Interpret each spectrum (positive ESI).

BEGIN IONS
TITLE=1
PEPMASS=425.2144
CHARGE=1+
55.055 5 C4H7+
81.070 6 C6H9+
95.049 6 C6H7O+
95.085 9 C7H11+
97.065 13 C6H9O+
99.044 7 C5H7O2+
101.060 5 C5H9O2+
107.085 5 C8H11+
109.064 8 C7H9O+
109.101 9 C8H13+
113.060 6 C6H9O2+
121.062 4 C6H10NaO+
123.041 28 C5H8NaO2+
123.080 20
137.057 13 C6H10NaO2+
139.074 5 C6H12NaO2+
151.075 5 C9H11O2+
153.053 6 C8H9O3+
179.068 5 C8H12NaO3+
179.105 8 C11H15O2+
181.084 10 C8H14NaO3+
217.223 5
217.246 6
237.110 8
295.152 14
300.982 8
311.147 6
321.784 4
411.056 5
425.211 100 C20H34NaO8+ (precursor)
END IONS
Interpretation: Ion C20H34NaO8+, likely [M+Na]+ of C20H34O8; structure open. Retention time: 13.9 min. Energy setting: 32.

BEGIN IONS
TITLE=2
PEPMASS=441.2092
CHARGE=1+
52.907 14
69.070 17 C5H9+
83.060 18
95.085 32 C7H11+
97.065 41 C6H9O+
99.044 33 C5H7O2+
101.059 21 C5H9O2+
109.064 18 C7H9O+
111.081 20 C7H11O+
113.059 27 C6H9O2+
121.062 34 C6H10NaO+
121.101 27
123.041 100 C5H8NaO2+
123.080 61
129.138 15
135.080 15 C9H11O+
137.057 45 C6H10NaO2+
137.095 20 C9H13O+
160.870 16
179.105 21 C9H16NaO2+
181.083 42 C8H14NaO3+
193.084 18 C9H14NaO3+
193.119 21 C10H18NaO2+
195.099 24 C9H16NaO3+
197.078 23 C8H14NaO4+
211.133 21 C12H19O3+
217.230 33
223.094 19 C10H16NaO4+
237.108 26 C11H18NaO4+
251.123 25
253.108 18 C13H17O5+
253.139 27 C12H22NaO4+
300.993 25
311.147 25
342.117 19
END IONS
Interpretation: Best ion formula, uncertain: C20H34NaO9+. The spectrum may be mixed. Retention time: 14.0 min. Energy setting: 32.

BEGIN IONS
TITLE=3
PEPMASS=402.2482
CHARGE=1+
55.054 22 C4H7+
59.049 17 C3H7O+
69.070 24 C5H9+
79.054 17 C6H7+
81.070 21 C6H9+
85.028 18 C4H5O2+
93.070 25 C7H9+
95.086 52 C7H11+
97.065 100 C6H9O+
99.044 79 C5H7O2+
99.080 17 C6H11O+
100.112 36
101.060 34 C5H9O2+
107.086 30 C8H11+
109.064 26 C7H9O+
109.101 35 C8H13+
111.044 21 C6H7O2+
111.081 53 C7H11O+
113.060 51 C6H9O2+
115.075 28 C6H11O2+
121.101 44
123.080 87
123.117 16
125.096 20 C8H13O+
135.117 18 C10H15+
137.096 44 C9H13O+
139.075 22 C8H11O2+
141.091 37 C8H13O2+
169.086 40 C9H13O3+
179.106 16 C11H15O2+
216.244 21
272.097 17
317.008 17
325.199 28 C18H29O5+ (loss of C2H7NO2)
367.211 28 C20H31O6+ (loss of H2O + NH3)
402.252 28 C20H36NO7+ (precursor)
END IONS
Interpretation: Best ion formula, uncertain: C20H36NO7+. Retention time: 14.0 min. Energy setting: 32.

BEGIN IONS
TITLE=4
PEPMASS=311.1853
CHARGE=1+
55.054 22 C4H7+
67.054 24 C5H7+
69.070 44 C5H9+
81.069 31 C6H9+
83.085 24 C6H11+
93.070 18 C7H9+
95.085 58 C7H11+
97.065 64 C6H9O+
99.044 29 C5H7O2+
107.085 31 C8H11+
109.064 24 C7H9O+
109.101 63 C8H13+
111.080 34 C7H11O+
113.059 34 C6H9O2+
115.075 17 C6H11O2+
119.085 17 C9H11+
121.101 29
123.041 22
123.080 100
123.116 28
125.096 23 C8H13O+
135.116 19 C10H15+
137.058 24
137.095 29 C9H13O+
139.075 19 C8H11O2+
149.132 25 C11H17+
153.090 16 C9H13O2+
179.106 17 C11H15O2+
181.083 21
237.111 19 C13H17O4+ (loss of C4H10O)
251.126 19 C14H19O4+ (loss of C3H8O)
253.141 21
293.176 17 C17H25O4+ (loss of H2O)
293.210 43
293.246 17
311.184 81 C17H27O5+ (precursor)
END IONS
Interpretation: Best ion formula, uncertain: C17H27O5+. The spectrum may be mixed. Retention time: 14.0 min. Energy setting: 32.
Ranked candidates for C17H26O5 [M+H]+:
Botrydial, CC(=O)OC1CC(C)C(C=O)C2(O)C1C(C)(C)CC2(C)C=O, p=10%
something else, p=90%

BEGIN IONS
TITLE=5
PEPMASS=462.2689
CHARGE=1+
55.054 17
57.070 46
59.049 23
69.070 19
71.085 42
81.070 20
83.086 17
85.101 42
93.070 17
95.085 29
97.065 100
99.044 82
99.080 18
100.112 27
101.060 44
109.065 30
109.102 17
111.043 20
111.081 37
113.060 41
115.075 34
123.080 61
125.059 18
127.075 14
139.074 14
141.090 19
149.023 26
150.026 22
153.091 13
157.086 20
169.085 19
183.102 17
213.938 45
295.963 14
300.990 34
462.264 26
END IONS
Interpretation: Low-mass fragments fit 157.086 C8H13O3+, 109.102 C8H13+, 100.112 C6H14N+, 95.085 C7H11+, 93.070 C7H9+, 85.101 C6H13+, 83.086 C6H11+, 81.070 C6H9+, 71.085 C5H11+, 69.070 C5H9+, 59.049 C3H7O+, 57.070 C4H9+, 55.054 C4H7+. Formula candidates: C22H40NO9+ (86% of fragment height). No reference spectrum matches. Retention time: 14.1 min. Energy setting: 32.

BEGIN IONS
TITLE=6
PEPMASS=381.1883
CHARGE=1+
54.905 4
57.070 3 C4H9+
69.070 4 C5H9+
95.085 7 C7H11+
97.065 11 C6H9O+
99.044 8 C5H7O2+
107.085 4 C8H11+
109.064 6 C7H9O+
109.101 10 C8H13+
113.059 7 C6H9O2+
115.075 4 C6H11O2+
121.101 9
121.125 4
123.042 8 C5H8NaO2+
123.080 18
123.117 5
137.056 4 C6H10NaO2+
137.096 4 C9H13O+
155.107 4 C9H15O2+
157.963 3
169.086 7 C9H13O3+
174.129 3
179.105 7
193.083 4 C9H14NaO3+
209.078 12 C9H14NaO4+
223.095 3
251.123 5 C12H20NaO4+
263.177 4
267.120 7 C12H20NaO5+
293.137 4
293.173 4
300.984 7
321.167 5 C16H26NaO5+ (loss of C2H4O2)
323.148 4
381.187 100 C18H30NaO7+ (precursor)
END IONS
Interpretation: Ion C18H30NaO7+, likely [M+Na]+ of C18H30O7; structure open. A better scan would help confirm this. The spectrum may be mixed. Retention time: 14.1 min. Energy setting: 32.

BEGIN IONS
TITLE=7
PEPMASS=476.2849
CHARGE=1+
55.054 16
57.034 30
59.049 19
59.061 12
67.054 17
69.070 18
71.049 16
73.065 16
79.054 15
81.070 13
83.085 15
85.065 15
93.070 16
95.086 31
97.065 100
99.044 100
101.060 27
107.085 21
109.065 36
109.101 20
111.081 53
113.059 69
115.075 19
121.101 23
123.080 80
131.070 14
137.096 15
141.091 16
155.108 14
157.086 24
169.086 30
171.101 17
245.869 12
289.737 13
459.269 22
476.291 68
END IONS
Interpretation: Formula candidates: C23H42NO9+ (96% of fragment height). If C23H42NO9+: peaks explained: 171.101 C9H15O3+, 169.086 C9H13O3+, 157.086 C8H13O3+, 141.091 C8H13O2+, 137.096 C9H13O+, 131.070 C6H11O3+, 115.075 C6H11O2+, 113.059 C6H9O2+, 111.081 C7H11O+, 109.101 C8H13+, 109.065 C7H9O+, 107.085 C8H11+, 101.060 C5H9O2+, 99.044 C5H7O2+, 97.065 C6H9O+, 95.086 C7H11+, 93.070 C7H9+, 85.065 C5H9O+, 83.085 C6H11+, 81.070 C6H9+, 79.054 C6H7+, 73.065 C4H9O+, 71.049 C4H7O+, 69.070 C5H9+, 67.054 C5H7+, 59.049 C3H7O+, 57.034 C3H5O+, 55.054 C4H7+. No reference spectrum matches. Retention time: 14.2 min. Energy setting: 32.

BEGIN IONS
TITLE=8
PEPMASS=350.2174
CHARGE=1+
59.049 34 C3H7O+
67.054 17 C5H7+
69.002 17
69.070 26 C5H9+
71.049 22 C4H7O+
73.065 22 C4H9O+
76.046 17
81.070 19 C6H9+
85.028 21 C4H5O2+
85.065 22 C5H9O+
95.085 37 C7H11+
97.065 100 C6H9O+
99.044 66 C5H7O2+
99.080 24 C6H11O+
99.928 17
101.060 79 C5H9O2+
109.064 46 C7H9O+
111.080 32 C7H11O+
113.059 55 C6H9O2+
115.075 81 C6H11O2+
121.101 20
123.080 82
125.060 26 C7H9O2+
131.070 37 C6H11O3+
131.924 17
141.090 24 C8H13O2+
157.085 33 C8H13O3+
169.085 43 C9H13O3+
185.138 17
217.242 29
315.182 21 C16H27O6+ (loss of H2O + NH3)
END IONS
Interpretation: Ion C16H32NO7+, likely [M+NH4]+ of C16H28O7; structure open. Retention time: 14.2 min. Energy setting: 32.

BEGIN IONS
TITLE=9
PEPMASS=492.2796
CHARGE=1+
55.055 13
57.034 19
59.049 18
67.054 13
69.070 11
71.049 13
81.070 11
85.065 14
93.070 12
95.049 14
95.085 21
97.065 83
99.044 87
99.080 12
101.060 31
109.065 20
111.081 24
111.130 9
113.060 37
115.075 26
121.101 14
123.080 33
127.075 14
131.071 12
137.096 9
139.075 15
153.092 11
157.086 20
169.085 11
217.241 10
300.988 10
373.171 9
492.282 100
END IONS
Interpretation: Low-mass fragments fit 157.086 C8H13O3+, 153.092 C9H13O2+, 131.071 C6H11O3+, 109.065 C7H9O+, 95.085 C7H11+, 93.070 C7H9+, 81.070 C6H9+, 69.070 C5H9+, 67.054 C5H7+, 59.049 C3H7O+, 57.034 C3H5O+, 55.055 C4H7+. Formula candidates: C23H42NO10+ (100% of fragment height); C27H42NO5S+ (100% of fragment height). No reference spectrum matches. Retention time: 14.2 min. Energy setting: 32.

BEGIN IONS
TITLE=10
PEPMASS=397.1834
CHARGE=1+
81.070 29 C6H9+
83.086 34 C6H11+
93.070 23 C7H9+
95.086 48 C7H11+
97.065 54 C6H9O+
99.044 28 C5H7O2+
101.060 27 C5H9O2+
104.875 22
109.065 46 C7H9O+
109.101 44 C8H13+
111.080 39 C7H11O+
113.059 23 C6H9O2+
121.062 40 C6H10NaO+
121.101 46
123.042 67 C5H8NaO2+
123.081 76
133.101 29 C10H13+
135.079 22 C9H11O+
137.057 42 C6H10NaO2+
137.095 26 C9H13O+
139.076 24 C8H11O2+
148.147 23
169.086 23 C9H13O3+
179.105 24
181.085 26 C10H13O3+
193.083 32 C9H14NaO3+
207.100 61 C10H16NaO3+
209.078 95 C9H14NaO4+
265.107 20
267.123 100 C14H19O5+
276.872 21
300.990 58
END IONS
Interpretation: Ion C18H30NaO8+, likely [M+Na]+ of C18H30O8; structure open. A better scan would help confirm this. The spectrum may be mixed. Retention time: 14.3 min. Energy setting: 32.

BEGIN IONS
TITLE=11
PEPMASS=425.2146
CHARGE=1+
93.069 6 C7H9+
95.049 7 C6H7O+
95.085 10 C7H11+
97.065 13 C6H9O+
99.044 9 C5H7O2+
101.059 7 C5H9O2+
109.065 7 C7H9O+
109.101 8 C8H13+
111.080 5 C7H11O+
113.060 7 C6H9O2+
119.085 5 C9H11+
121.101 7
123.042 23 C5H8NaO2+
123.080 22
123.116 5
133.101 5 C10H13+
137.057 13 C6H10NaO2+
137.095 6 C9H13O+
139.074 7 C8H11O2+
151.075 8 C9H11O2+
179.105 9 C11H15O2+
181.083 9 C8H14NaO3+
188.072 5
195.099 8 C9H16NaO3+
209.077 6 C9H14NaO4+
223.094 6 C10H16NaO4+
237.108 10 C11H18NaO4+
293.137 6 C14H22NaO5+
295.151 17 C14H24NaO5+
300.980 17
351.177 6
365.191 5 C18H30NaO6+ (loss of C2H4O2)
425.212 100 C20H34NaO8+ (precursor)
END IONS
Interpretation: Ion C20H34NaO8+, likely [M+Na]+ of C20H34O8; structure open. Retention time: 14.3 min. Energy setting: 32.

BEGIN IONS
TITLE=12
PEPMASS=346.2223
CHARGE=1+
57.034 15 C3H5O+
59.049 14 C3H7O+
69.070 20 C5H9+
71.049 15 C4H7O+
81.070 14 C6H9+
83.085 15 C6H11+
93.070 18 C7H9+
95.049 13 C6H7O+
95.085 24 C7H11+
97.065 100 C6H9O+
99.044 67 C5H7O2+
99.080 14 C6H11O+
101.060 34 C5H9O2+
109.065 24 C7H9O+
109.101 23 C8H13+
111.044 14 C6H7O2+
111.080 51 C7H11O+
113.059 88 C6H9O2+
115.075 23 C6H11O2+
121.101 22
123.080 52
125.060 14 C7H9O2+
125.096 19 C8H13O+
137.096 18 C9H13O+
141.091 13 C8H13O2+
157.086 17 C8H13O3+
167.108 13
169.086 25 C9H13O3+
185.080 17 C9H13O4+
213.752 21
269.137 13 C14H21O5+ (loss of C3H11NO)
295.190 20
311.148 23
311.185 20 C17H27O5+ (loss of H2O + NH3)
329.157 42
329.190 30
END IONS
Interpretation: Ion C17H32NO6+, likely [M+NH4]+ of C17H28O6; structure open. Retention time: 14.3 min. Energy setting: 32.

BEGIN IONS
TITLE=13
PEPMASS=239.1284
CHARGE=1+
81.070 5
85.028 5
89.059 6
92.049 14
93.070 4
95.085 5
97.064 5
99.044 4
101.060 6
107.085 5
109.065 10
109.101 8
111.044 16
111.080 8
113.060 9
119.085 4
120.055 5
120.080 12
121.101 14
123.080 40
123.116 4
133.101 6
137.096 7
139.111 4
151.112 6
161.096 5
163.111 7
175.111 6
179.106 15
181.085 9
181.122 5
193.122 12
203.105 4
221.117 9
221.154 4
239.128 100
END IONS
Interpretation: Mass differences fit C2H4O2 to 179.106. Formula candidates: C13H19O4+ (89% of fragment height). Top candidate: [M+H]+ of C13H18O4. If C13H19O4+: assigned ions: 221.117 C13H17O3+, 203.105 C13H15O2+, 193.122 C12H17O2+, 181.122 C11H17O2+, 181.085 C10H13O3+, 179.106 C11H15O2+, 175.111 C12H15O+, 163.111 C11H15O+, 161.096 C11H13O+, 151.112 C10H15O+, 139.111 C9H15O+, 137.096 C9H13O+, 133.101 C10H13+, 119.085 C9H11+, 113.060 C6H9O2+, 111.080 C7H11O+, 111.044 C6H7O2+, 109.101 C8H13+, 109.065 C7H9O+, 107.085 C8H11+, 101.060 C5H9O2+, 99.044 C5H7O2+, 97.064 C6H9O+, 95.085 C7H11+, 93.070 C7H9+, 89.059 C4H9O2+, 85.028 C4H5O2+, 81.070 C6H9+. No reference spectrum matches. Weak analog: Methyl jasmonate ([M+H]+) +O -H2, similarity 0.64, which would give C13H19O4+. The spectrum may be mixed. Retention time: 14.4 min. Energy setting: 32.

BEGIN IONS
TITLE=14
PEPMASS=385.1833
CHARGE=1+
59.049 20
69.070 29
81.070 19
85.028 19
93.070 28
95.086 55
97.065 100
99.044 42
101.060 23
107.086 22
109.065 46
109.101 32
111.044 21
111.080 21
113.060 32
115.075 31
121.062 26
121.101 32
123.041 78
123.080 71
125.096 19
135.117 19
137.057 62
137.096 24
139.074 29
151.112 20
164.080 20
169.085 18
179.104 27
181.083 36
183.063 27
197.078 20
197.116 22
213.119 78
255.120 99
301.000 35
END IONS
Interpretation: Low-mass fragments fit 151.112 C10H15O+, 137.096 C9H13O+, 135.117 C10H15+, 109.101 C8H13+, 107.086 C8H11+, 95.086 C7H11+, 93.070 C7H9+, 85.028 C4H5O2+, 81.070 C6H9+, 69.070 C5H9+, 59.049 C3H7O+. Formula candidates: C17H30NaO8+ (89% of fragment height). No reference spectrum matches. The spectrum may be mixed. Retention time: 14.4 min. Energy setting: 32.

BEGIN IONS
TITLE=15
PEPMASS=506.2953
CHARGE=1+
55.054 29 C4H7+
57.034 19 C3H5O+
67.054 21 C5H7+
69.070 18 C5H9+
81.070 22 C6H9+
83.049 18 C5H7O+
85.064 15 C5H9O+
93.070 18 C7H9+
94.123 14
95.049 14 C6H7O+
95.086 19 C7H11+
97.064 100 C6H9O+
99.044 76 C5H7O2+
101.060 50 C5H9O2+
109.064 22 C7H9O+
111.080 37 C7H11O+
113.059 45 C6H9O2+
115.075 38 C6H11O2+
121.101 17
123.080 37
125.059 20 C7H9O2+
127.075 20 C7H11O2+
153.090 14 C9H13O2+
157.086 23 C8H13O3+
165.091 14 C10H13O2+
169.086 29 C9H13O3+
265.879 13
300.991 25
426.489 14
506.291 52 C24H44NO10+ (precursor)
END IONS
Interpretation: Best ion formula, uncertain: C24H44NO10+. The call may need more than this one scan. Retention time: 14.4 min. Energy setting: 32.

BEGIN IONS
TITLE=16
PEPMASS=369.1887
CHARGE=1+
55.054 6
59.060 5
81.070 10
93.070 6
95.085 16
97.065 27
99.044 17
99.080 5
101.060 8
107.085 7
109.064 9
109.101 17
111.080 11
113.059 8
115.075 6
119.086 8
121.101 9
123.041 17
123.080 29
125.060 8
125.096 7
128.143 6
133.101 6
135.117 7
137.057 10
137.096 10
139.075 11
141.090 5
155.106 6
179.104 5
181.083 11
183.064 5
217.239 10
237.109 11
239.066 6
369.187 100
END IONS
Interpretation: Low-mass fragments fit 135.117 C10H15+, 133.101 C10H13+, 128.143 C8H18N+, 119.086 C9H11+, 109.101 C8H13+, 107.085 C8H11+, 95.085 C7H11+, 93.070 C7H9+, 81.070 C6H9+, 59.060 C2H7N2+, 55.054 C4H7+. No confident formula. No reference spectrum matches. The spectrum may be mixed. Retention time: 14.4 min. Energy setting: 32.

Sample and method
Organism or sample type: Mus musculus
Acquired on: Thermo Q Exactive HF hybrid Orbitrap
Sample: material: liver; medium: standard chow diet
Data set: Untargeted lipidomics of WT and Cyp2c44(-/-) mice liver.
